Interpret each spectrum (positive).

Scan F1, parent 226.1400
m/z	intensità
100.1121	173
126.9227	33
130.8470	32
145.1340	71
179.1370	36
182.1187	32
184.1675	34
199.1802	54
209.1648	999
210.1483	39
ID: By mass alone: 100.1121 C6H14N+. Retention time: 1577 s.

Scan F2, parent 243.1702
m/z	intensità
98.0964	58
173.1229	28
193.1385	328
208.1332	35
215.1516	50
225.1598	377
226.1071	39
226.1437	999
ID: Losses from the precursor: NH3 to 226.1437, H2O to 225.1598. Assigned ions: 226.1437 C12H20NO3+, 225.1598 C12H21N2O2+, 98.0964 C6H12N+. C12H23N2O3+; most likely C12H22N2O3 as [M+H]+. No structure assigned. Retention time: 1587 s.
Ranked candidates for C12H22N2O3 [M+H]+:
- 0.14 NCCCCCCNC(=O)CC=CCC(=O)O (in silico)
- 0.86 none of these

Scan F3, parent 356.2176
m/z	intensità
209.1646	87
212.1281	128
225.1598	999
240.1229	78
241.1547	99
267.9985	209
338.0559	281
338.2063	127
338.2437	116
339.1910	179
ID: Losses from the precursor: NH3 to 339.1910, H2O to 338.2063. Fragment formulas: 339.1910 C17H27N2O5+, 225.1598 C12H21N2O2+. Best ion formula, uncertain: C17H30N3O5+. Retention time: 1600 s.

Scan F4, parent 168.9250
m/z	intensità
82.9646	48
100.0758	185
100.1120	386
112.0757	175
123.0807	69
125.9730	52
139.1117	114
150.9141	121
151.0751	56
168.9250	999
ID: Losses from the precursor: H2O to 150.9141. Retention time: 1608 s.

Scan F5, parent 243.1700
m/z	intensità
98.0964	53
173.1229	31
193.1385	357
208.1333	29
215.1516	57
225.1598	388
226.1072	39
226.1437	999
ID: Losses from the precursor: NH3 to 226.1437, H2O to 225.1598. Assigned ions: 226.1437 C12H20NO3+, 225.1598 C12H21N2O2+, 98.0964 C6H12N+. C12H23N2O3+; most likely C12H22N2O3 as [M+H]+. No structure assigned. Retention time: 1620 s.
Ranked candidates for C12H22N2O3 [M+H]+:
- 0.13 NCCCCCCNC(=O)CC=CCC(=O)O (in silico)
- 0.87 none of these

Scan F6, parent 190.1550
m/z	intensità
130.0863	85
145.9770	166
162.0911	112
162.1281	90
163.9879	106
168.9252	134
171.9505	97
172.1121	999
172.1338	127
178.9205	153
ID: Not annotated. Retention time: 1641 s.

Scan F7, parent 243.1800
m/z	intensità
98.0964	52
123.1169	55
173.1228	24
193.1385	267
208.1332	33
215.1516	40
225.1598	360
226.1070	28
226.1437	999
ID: By mass alone: 98.0964 C6H12N+. Retention time: 1645 s.

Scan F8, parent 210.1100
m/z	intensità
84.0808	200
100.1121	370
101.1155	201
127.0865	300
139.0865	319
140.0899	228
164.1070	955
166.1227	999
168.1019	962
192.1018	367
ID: By mass alone: 100.1121 C6H14N+, 84.0808 C5H10N+. Often a marker: 84.0808 (lysine or pipecolate immonium); isomers are possible. Retention time: 1647 s.

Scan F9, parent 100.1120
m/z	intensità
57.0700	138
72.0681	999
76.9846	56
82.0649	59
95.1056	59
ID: Composition C6H14N+; not identified further. Some main peaks are unassigned, so the spectrum may be mixed. Retention time: 1654 s.

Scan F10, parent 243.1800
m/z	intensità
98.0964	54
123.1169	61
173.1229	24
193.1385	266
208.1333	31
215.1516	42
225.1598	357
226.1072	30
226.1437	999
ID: By mass alone: 98.0964 C6H12N+. Retention time: 1678 s.

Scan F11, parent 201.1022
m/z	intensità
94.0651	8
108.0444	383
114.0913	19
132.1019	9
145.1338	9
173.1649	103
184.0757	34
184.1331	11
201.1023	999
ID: Assigned ions: 184.0757 C12H10NO+, 108.0444 C6H6NO+. [M+H]+ of C12H12N2O; probably 4,4`-Oxydianiline, Nc1ccc(Oc2ccc(N)cc2)cc1 or a near isomer. Retention time: 1701 s.
Ranked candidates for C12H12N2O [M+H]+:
- 0.37 4,4`-Oxydianiline, Nc1ccc(Oc2ccc(N)cc2)cc1
- 0.63 none of these

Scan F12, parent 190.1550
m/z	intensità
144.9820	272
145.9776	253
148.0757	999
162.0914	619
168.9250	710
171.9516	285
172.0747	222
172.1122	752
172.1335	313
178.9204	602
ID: Not annotated. Retention time: 1713 s.

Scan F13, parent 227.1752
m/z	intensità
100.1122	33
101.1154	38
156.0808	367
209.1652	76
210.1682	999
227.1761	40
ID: Best ion formula, uncertain: C12H23N2O2+. Another ion of the same compound would help confirm this. Some main peaks are unassigned, so the spectrum may be mixed. Retention time: 1715 s.

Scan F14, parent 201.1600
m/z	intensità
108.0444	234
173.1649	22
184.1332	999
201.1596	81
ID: Losses from the precursor: NH3 to 184.1332. C10H21N2O2+; most likely C10H20N2O2 as [M+H]+. No structure assigned. Retention time: 1733 s.

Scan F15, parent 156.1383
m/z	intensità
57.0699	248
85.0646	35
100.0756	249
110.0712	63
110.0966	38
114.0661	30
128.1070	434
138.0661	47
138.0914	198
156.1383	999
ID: Losses from the precursor: C2H4 to 128.1070, C4H8 to 100.0756. Assigned ions: 128.1070 C7H14NO+, 110.0966 C7H12N+, 100.0756 C5H10NO+, 57.0699 C4H9+. C9H18NO+; most likely C9H17NO as [M+H]+. No structure assigned. Retention time: 1738 s.

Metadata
Source given for the study: environmental samples
Acquired on: LTQ Orbitrap Velos Pro
Sample metadata: time: day 0; health: hydraulic fracturing impacted; material: stream water; setting: Laurel stream; microcosm type: abiotic; treatment: DBNPA biocide
Study: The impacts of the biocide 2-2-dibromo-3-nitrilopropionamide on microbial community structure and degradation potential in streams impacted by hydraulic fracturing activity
